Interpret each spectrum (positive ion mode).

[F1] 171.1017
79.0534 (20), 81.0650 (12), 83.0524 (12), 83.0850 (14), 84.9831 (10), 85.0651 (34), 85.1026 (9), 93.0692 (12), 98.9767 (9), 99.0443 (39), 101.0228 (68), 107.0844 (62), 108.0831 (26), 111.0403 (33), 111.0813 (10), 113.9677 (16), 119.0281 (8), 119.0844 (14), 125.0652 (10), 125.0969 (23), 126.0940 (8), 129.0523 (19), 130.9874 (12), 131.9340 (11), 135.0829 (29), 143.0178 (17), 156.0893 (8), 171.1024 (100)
Ion formula C9H15O3+; adduct and structure open. A better scan would help confirm this. It comes off at 3.6 min.

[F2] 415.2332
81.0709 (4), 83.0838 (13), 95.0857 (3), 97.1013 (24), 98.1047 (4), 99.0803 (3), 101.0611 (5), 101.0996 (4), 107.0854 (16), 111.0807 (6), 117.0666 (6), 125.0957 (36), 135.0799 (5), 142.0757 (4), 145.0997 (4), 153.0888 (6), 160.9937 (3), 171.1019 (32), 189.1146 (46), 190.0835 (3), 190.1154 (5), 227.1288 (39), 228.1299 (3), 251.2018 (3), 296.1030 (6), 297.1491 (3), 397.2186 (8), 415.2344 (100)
Ion formula C21H35O8+; adduct and structure open. A better scan would help confirm this. It comes off at 3.6 min.

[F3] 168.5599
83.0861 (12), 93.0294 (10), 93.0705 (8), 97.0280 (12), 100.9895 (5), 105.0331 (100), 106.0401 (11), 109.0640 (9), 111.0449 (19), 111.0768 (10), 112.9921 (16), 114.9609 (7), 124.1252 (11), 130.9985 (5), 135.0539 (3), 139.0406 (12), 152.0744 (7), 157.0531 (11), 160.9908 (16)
No confident match or formula. It comes off at 3.6 min.

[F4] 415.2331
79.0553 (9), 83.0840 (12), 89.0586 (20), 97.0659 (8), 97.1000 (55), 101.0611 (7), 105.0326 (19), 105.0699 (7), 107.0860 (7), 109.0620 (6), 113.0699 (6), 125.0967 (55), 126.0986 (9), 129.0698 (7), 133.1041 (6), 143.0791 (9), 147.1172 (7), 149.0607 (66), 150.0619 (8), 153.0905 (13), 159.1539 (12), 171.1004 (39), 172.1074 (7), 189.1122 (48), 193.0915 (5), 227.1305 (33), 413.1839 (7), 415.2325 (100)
Ion formula C21H35O8+; adduct and structure open. A better scan would help confirm this. Estimated probability 0.92. It comes off at 3.6 min.
Annotated peaks: 89.0586: C4H9O2+; 97.1000: C7H13+; 105.0326: C7H5O+; 105.0699: C8H9+; 107.0860: C8H11+; 125.0967: C8H13O+; 129.0698: C10H9+; 147.1172: C11H15+; 153.0905: C9H13O2+; 171.1004: C9H15O3+; 189.1122: C9H17O4+; 415.2325: C21H35O8+ precursor

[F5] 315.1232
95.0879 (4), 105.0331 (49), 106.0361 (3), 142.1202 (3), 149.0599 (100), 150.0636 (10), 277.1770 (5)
C18H19O5+; most likely C18H18O5 as [M+H]+. No structure assigned. A better scan would help confirm this. Estimated probability 0.76. It comes off at 3.8 min.
Annotated peaks: 105.0331: C7H5O+; 149.0599: C9H9O2+
Candidates for C18H18O5 [M+H]+, with the chance of each: Diethylene glycol dibenzoate, O=C(OCCOCCOC(=O)c1ccccc1)c1ccccc1 (39%); not listed (61%)

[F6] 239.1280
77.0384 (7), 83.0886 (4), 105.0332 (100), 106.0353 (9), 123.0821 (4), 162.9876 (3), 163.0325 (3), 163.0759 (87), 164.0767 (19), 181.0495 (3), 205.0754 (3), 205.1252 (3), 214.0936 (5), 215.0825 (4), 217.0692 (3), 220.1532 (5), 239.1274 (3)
C13H19O4+; most likely C13H18O4 as [M+H]+. No structure assigned. A better scan would help confirm this. Estimated probability 0.93. It comes off at 3.5 min.
Annotated peaks: 77.0384: C6H5+; 105.0332: C7H5O+; 163.0759: C10H11O2+ loss of C3H8O2; 239.1274: C13H19O4+ precursor
Candidates for C13H18O4 [M+H]+, with the chance of each: 1-(2-hydroxypropoxy)propan-2-yl benzoate, CC(O)COCC(C)OC(=O)c1ccccc1 (30%); 3-(3-hydroxypropoxy)propyl benzoate, O=C(OCCCOCCCO)c1ccccc1 (11%); 2-(2-hydroxypropoxy)propyl benzoate, CC(O)COC(C)COC(=O)c1ccccc1 (5%); 1-(1-hydroxypropan-2-yloxy)propan-2-yl benzoate, CC(CO)OCC(C)OC(=O)c1ccccc1 (5%); 2-(1-hydroxypropan-2-yloxy)propyl benzoate, CC(CO)OC(C)COC(=O)c1ccccc1 (3%); not listed (46%)

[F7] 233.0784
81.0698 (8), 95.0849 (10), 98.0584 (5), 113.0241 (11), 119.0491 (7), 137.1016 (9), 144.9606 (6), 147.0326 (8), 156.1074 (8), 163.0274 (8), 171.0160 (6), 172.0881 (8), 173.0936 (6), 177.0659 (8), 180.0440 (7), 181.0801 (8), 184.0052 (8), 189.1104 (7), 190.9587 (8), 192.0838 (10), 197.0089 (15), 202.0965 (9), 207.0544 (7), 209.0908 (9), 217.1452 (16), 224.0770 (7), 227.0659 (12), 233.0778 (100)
Tentative composition C11H14NaO4+. A better scan would help confirm this. It comes off at 3.7 min.

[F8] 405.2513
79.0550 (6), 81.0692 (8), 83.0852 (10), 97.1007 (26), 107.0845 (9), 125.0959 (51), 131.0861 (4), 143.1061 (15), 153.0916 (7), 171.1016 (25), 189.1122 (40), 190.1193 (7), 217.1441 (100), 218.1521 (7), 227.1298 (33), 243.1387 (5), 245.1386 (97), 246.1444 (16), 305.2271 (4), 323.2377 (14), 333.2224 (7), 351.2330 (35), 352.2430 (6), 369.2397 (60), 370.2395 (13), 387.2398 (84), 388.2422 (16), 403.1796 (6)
Mass differences fit H2O to 387.2398. By mass alone: 171.1016 C9H15O3+, 143.1061 C8H15O2+, 125.0959 C8H13O+, 97.1007 C7H13+, 83.0852 C6H11+. Ranked ion formulas (unconfirmed): C24H34N2NaO2+ (score 0.09, explains 62%). It comes off at 3.5 min.

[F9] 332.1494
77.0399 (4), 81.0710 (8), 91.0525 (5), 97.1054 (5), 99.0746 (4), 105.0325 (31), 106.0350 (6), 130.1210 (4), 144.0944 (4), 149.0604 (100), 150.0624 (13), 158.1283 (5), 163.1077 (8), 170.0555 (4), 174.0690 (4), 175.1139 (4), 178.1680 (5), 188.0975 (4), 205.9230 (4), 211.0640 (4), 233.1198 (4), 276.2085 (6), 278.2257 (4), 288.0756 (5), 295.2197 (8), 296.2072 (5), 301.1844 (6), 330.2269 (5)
Tentative composition C18H22NO5+. Estimated probability 0.88. It comes off at 3.8 min.
Annotated peaks: 105.0325: C7H5O+; 149.0604: C9H9O2+

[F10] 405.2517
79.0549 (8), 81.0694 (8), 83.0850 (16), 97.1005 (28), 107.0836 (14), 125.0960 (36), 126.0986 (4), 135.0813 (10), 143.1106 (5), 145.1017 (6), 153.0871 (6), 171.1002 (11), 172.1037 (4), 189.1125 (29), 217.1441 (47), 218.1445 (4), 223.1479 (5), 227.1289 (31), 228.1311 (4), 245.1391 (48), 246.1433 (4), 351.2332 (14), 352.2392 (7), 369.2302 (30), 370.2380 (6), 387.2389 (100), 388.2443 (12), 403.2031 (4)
Mass differences fit 2 H2O to 369.2302. By mass alone: 125.0960 C8H13O+, 97.1005 C7H13+, 83.0850 C6H11+, 81.0694 C6H9+. It comes off at 3.5 min.

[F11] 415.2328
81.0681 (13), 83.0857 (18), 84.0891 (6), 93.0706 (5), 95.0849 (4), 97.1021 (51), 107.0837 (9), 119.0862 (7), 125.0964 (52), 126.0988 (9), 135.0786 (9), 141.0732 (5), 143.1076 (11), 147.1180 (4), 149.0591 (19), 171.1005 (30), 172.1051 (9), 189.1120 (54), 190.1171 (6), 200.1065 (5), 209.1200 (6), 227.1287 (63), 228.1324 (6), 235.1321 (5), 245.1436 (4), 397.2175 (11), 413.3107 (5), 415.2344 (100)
By mass alone: 125.0964 C8H13O+, 95.0849 C7H11+, 83.0857 C6H11+. It comes off at 3.7 min.

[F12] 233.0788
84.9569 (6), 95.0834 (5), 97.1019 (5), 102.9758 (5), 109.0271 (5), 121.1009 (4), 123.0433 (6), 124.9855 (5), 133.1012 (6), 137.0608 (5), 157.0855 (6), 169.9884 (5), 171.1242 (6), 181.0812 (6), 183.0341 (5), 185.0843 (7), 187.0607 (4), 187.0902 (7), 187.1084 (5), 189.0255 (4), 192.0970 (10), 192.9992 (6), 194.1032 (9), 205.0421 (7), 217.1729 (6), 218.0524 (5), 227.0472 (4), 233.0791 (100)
Tentative composition C11H14NaO4+. A better scan would help confirm this. It comes off at 3.7 min.

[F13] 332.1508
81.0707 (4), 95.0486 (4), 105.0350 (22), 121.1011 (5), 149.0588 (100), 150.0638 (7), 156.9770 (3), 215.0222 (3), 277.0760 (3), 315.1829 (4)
Ion formula C18H22NO5+; adduct and structure open. A better scan would help confirm this. Estimated probability 0.94. It comes off at 3.7 min.
Annotated peaks: 95.0486: C6H7O+; 121.1011: C9H13+; 149.0588: C9H9O2+

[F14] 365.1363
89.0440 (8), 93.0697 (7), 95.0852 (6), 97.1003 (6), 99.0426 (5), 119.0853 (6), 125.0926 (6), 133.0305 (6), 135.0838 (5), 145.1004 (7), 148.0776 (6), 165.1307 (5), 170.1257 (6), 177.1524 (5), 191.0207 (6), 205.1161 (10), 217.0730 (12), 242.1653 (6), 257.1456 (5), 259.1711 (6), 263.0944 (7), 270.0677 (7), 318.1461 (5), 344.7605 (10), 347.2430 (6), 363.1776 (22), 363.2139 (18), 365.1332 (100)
Tentative composition C20H22NaO5+. A better scan would help confirm this. It comes off at 3.8 min.

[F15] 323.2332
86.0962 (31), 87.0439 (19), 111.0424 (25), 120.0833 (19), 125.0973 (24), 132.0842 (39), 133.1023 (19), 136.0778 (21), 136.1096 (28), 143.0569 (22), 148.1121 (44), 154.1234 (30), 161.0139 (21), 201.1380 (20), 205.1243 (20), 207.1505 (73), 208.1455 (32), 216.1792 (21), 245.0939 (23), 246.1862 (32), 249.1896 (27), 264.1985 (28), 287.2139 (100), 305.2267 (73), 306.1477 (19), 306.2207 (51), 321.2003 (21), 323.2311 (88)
Tentative composition C18H31N2O3+. A better scan would help confirm this. It comes off at 3.8 min.

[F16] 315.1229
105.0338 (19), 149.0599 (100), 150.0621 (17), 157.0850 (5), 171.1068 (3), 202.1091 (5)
Tentatively Diethylene glycol dibenzoate, O=C(OCCOCCOC(=O)c1ccccc1)c1ccccc1 or a related isomer (C18H18O5, [M+H]+). A better scan would help confirm this. Estimated probability 0.69. It comes off at 3.8 min.
Annotated peaks: 105.0338: C7H5O+; 149.0599: C9H9O2+; 157.0850: C8H13O3+
Candidates for C18H18O5 [M+H]+, with the chance of each: Diethylene glycol dibenzoate, O=C(OCCOCCOC(=O)c1ccccc1)c1ccccc1 (46%); not listed (54%)

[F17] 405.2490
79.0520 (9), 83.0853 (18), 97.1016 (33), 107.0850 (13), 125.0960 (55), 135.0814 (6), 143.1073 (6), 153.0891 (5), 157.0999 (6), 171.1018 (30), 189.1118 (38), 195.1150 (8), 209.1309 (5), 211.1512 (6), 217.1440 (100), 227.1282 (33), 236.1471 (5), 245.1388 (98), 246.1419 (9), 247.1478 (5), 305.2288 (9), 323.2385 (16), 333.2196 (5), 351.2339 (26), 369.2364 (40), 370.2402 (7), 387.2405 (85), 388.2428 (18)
Tentative composition C20H37O8+. It comes off at 3.5 min.
Annotated peaks: 83.0853: C6H11+; 97.1016: C7H13+; 107.0850: C8H11+; 125.0960: C8H13O+; 143.1073: C8H15O2+; 157.0999: C12H13+; 171.1018: C9H15O3+; 189.1118: C9H17O4+; 217.1440: C11H21O4+; 227.1282: C12H19O4+; 245.1388: C12H21O5+

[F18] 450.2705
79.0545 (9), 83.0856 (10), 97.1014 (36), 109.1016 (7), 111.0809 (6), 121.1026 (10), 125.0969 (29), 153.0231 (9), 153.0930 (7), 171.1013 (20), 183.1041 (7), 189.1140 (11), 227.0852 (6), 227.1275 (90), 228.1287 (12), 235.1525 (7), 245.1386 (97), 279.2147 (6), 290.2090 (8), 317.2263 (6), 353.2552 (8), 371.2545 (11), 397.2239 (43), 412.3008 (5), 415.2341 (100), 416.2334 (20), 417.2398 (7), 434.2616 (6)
Ion formula C21H40NO9+; adduct and structure open. Estimated probability 1.00. It comes off at 3.7 min.
Annotated peaks: 79.0545: C6H7+; 83.0856: C6H11+; 97.1014: C7H13+; 109.1016: C8H13+; 111.0809: C7H11O+; 171.1013: C9H15O3+; 189.1140: C12H15NO+•; 227.0852: C18H11+; 227.1275: C12H19O4+; 245.1386: C12H21O5+

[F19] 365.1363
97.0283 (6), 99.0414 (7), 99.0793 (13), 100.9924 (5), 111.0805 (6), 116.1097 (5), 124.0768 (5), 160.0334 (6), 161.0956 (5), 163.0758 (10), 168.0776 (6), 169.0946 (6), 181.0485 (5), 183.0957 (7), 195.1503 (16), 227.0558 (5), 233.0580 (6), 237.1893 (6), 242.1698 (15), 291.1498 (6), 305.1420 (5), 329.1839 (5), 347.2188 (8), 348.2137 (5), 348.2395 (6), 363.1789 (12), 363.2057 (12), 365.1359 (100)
Tentative composition C20H22NaO5+. A better scan would help confirm this. It comes off at 3.8 min.

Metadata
Species: Homo sapiens
Instrument: maXis
Run details: recent antibiotic use: <1 month; extract: ethanol extraction; material: stool
Title: CMI - UVA Fecal Metabolomics 10.11.2018
